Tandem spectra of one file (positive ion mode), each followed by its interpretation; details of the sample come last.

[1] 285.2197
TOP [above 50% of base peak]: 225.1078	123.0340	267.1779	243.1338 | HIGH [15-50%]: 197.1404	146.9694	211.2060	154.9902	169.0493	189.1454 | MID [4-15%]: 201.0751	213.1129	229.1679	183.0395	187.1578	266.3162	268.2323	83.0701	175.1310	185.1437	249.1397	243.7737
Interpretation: Ion formula C20H29O+; adduct and structure open. This scan alone may not settle the call. Much of the strong signal is not assigned to this ion. Observed at 23.8 min.

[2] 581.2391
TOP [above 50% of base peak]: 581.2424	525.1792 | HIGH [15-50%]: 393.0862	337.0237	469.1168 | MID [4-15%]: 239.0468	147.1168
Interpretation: Ranked ion formulas (unconfirmed): C23H42NaO15+ (97% of fragment height); C29H43O8P2+ (97% of fragment height). Mass differences fit C4H8 to 525.1792. Observed at 23.5 min.

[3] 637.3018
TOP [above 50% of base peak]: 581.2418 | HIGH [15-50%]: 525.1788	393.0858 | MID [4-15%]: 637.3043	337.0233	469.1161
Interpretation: Ranked ion formulas (unconfirmed): C27H50NaO15+ (100% of fragment height). Top candidate: [M+Na]+ of C27H50O15. Under C27H50NaO15+: peaks explained: 581.2418 C23H42NaO15+, 525.1788 C19H34NaO15+, 469.1161 C15H26NaO15+, 393.0858 C11H21O15+, 337.0233 C7H13O15+. Mass differences fit C4H8 to 581.2418. Observed at 23.7 min.

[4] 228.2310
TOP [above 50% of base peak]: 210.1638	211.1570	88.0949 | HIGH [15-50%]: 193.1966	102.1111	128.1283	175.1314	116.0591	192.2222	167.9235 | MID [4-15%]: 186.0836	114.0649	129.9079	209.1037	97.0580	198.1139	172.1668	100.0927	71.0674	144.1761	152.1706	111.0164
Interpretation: Best ion formula, uncertain: C14H30NO+. Much of the strong signal is not assigned to this ion. Observed at 23.8 min.

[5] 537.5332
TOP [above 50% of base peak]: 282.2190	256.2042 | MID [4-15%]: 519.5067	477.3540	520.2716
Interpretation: Best ion formula, uncertain: C34H69N2O2+. This scan alone may not settle the call. Observed at 24.4 min.

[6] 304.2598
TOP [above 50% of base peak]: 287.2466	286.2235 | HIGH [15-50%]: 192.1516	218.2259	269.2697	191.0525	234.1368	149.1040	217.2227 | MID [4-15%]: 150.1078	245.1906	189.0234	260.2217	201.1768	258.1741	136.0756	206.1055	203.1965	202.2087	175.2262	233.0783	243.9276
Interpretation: Ion formula C18H35NNaO+; adduct and structure open. Another ion of the same compound would help confirm this. Much of the strong signal is not assigned to this ion. Observed at 24.1 min.

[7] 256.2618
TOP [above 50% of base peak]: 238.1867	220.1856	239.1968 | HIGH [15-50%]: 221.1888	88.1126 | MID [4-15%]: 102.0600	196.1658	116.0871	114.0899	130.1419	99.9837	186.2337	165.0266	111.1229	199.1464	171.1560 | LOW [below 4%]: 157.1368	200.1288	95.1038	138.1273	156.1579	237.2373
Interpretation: Best ion formula, uncertain: C16H34NO+. This scan alone may not settle the call. Much of the strong signal is not assigned to this ion. Observed at 24.6 min.

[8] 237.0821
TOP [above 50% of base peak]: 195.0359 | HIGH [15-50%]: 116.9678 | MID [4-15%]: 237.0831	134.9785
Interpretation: Likely calcium adduct ion: CaC8H21O3S+. Estimated probability 0.93. Observed at 23.5 min.

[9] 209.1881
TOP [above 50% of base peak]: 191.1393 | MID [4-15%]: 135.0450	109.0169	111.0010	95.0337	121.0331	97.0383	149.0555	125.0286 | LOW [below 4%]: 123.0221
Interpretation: Best ion formula, uncertain: C14H25O+. This scan alone may not settle the call. Much of the strong signal is not assigned to this ion. Observed at 24.6 min.

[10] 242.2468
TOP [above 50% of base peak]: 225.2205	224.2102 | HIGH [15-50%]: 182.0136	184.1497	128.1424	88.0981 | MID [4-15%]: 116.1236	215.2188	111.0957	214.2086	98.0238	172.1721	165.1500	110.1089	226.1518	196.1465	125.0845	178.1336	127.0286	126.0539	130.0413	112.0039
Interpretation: Best ion formula, uncertain: C15H32NO+. Much of the strong signal is not assigned to this ion. Observed at 24.0 min.

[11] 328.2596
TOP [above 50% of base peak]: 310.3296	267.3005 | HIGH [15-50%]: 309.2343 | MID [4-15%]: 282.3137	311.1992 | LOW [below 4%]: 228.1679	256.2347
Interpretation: Ion formula C20H35NNaO+; adduct and structure open. Another ion of the same compound would help confirm this. Much of the strong signal is not assigned to this ion. Observed at 23.4 min.

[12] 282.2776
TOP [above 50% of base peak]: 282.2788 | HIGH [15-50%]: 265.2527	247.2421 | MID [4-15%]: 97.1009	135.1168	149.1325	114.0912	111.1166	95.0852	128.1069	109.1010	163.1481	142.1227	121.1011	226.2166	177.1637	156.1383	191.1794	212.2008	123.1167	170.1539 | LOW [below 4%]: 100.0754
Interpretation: A weak lead: FA 18:1 amide, C18H35NO, [M+H]+. Estimated probability 0.61. Observed at 24.0 min.
Peak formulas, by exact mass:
- 95.0852: C7H11+
- 97.1009: C7H13+
- 100.0754: C5H10NO+
- 109.1010: C8H13+
- 111.1166: C8H15+
- 114.0912: C6H12NO+
- 121.1011: C9H13+
- 123.1167: C9H15+
- 128.1069: C7H14NO+
- 135.1168: C10H15+
- 142.1227: C8H16NO+
- 149.1325: C11H17+
- 156.1383: C9H18NO+
- 170.1539: C10H20NO+
- 212.2008: C13H26NO+ (C5H10 lost)
- 226.2166: C14H28NO+ (C4H8 lost)
- 247.2421: C18H31+ (H2O + NH3 lost)
- 265.2527: C18H33O+ (NH3 lost)
- 282.2788: C18H36NO+ (precursor)

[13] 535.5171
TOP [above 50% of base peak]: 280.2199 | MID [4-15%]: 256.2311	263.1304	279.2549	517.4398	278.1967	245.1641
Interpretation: Best ion formula, uncertain: C34H67N2O2+. Another ion of the same compound would help confirm this. Observed at 23.4 min.

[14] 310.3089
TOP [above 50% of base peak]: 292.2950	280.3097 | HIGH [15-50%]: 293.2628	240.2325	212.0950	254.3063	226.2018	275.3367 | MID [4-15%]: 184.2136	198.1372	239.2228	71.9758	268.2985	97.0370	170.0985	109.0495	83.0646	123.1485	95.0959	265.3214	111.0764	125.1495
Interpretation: Best ion formula, uncertain: C20H40NO+. Observed at 24.2 min.

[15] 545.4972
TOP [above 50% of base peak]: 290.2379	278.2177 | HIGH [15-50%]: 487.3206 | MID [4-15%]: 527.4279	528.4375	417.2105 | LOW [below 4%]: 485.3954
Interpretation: Best ion formula, uncertain: C33H66N2NaO2+. Another ion of the same compound would help confirm this. Observed at 23.9 min.

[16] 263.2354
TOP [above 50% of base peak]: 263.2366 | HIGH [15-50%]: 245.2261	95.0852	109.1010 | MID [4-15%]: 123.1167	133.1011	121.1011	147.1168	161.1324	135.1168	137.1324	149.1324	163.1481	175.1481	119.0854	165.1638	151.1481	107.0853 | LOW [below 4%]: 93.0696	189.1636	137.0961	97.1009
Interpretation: Ion formula C18H31O+; adduct and structure open. Estimated probability 1.00. Observed at 23.5 min.
Peak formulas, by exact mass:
- 93.0696: C7H9+
- 95.0852: C7H11+
- 97.1009: C7H13+
- 107.0853: C8H11+
- 109.1010: C8H13+
- 119.0854: C9H11+
- 121.1011: C9H13+
- 123.1167: C9H15+
- 133.1011: C10H13+
- 135.1168: C10H15+
- 137.0961: C9H13O+
- 137.1324: C10H17+
- 147.1168: C11H15+
- 149.1324: C11H17+
- 151.1481: C11H19+
- 161.1324: C12H17+
- 163.1481: C12H19+
- 165.1638: C12H21+ (C6H10O lost)
- 175.1481: C13H19+ (C5H12O lost)
- 189.1636: C14H21+ (C4H10O lost)
- 245.2261: C18H29+ (H2O lost)
- 263.2366: C18H31O+ (precursor)

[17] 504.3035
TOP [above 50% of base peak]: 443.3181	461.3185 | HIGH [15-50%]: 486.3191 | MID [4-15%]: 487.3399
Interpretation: Ion formula C23H48NNaO7P+; adduct and structure open. This scan alone may not settle the call. Much of the strong signal is not assigned to this ion. Observed at 24.2 min.

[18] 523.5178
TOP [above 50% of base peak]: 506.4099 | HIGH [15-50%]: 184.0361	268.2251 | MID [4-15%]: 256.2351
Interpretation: Best ion formula, uncertain: C33H67N2O2+. This scan alone may not settle the call. Much of the strong signal is not assigned to this ion. Observed at 23.6 min.

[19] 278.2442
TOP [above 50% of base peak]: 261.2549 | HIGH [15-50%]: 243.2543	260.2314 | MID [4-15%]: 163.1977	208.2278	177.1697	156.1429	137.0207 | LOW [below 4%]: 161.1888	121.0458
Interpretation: Best ion formula, uncertain: C16H33NNaO+. Another ion of the same compound would help confirm this. Much of the strong signal is not assigned to this ion. Observed at 23.4 min.

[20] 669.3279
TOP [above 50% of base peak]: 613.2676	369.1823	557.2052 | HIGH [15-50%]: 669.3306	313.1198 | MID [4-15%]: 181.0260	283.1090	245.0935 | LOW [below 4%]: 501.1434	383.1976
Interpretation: Ranked ion formulas (unconfirmed): C41H46N2NaO5+ (100% of fragment height). Mass differences fit C4H8 to 613.2676. Observed at 23.5 min.

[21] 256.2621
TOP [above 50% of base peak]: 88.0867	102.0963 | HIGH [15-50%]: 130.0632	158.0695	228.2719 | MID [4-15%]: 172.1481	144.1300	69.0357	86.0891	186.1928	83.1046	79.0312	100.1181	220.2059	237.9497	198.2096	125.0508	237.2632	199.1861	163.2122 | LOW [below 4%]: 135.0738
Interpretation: Best ion formula, uncertain: C16H34NO+. Much of the strong signal is not assigned to this ion. Observed at 23.5 min.

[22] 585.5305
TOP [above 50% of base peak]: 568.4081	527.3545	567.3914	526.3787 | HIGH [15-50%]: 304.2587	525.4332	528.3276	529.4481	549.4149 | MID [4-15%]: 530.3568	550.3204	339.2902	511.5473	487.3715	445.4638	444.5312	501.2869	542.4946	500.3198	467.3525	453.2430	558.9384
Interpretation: Ion formula C36H70N2NaO2+; adduct and structure open. Another ion of the same compound would help confirm this. Much of the strong signal is not assigned to this ion. Observed at 24.3 min.

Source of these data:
Organism or sample type: Homo sapiens
Instrument: LTQ Orbitrap Velos
Study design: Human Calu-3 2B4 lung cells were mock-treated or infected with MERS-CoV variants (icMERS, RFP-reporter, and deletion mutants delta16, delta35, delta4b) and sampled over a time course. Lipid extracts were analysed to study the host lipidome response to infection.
This injection: method: lipidomics, positive mode; material: Calu-3 2B4 cells; treatment: MERS-CoV delta16 mutant infection; time: 18 hours
Project: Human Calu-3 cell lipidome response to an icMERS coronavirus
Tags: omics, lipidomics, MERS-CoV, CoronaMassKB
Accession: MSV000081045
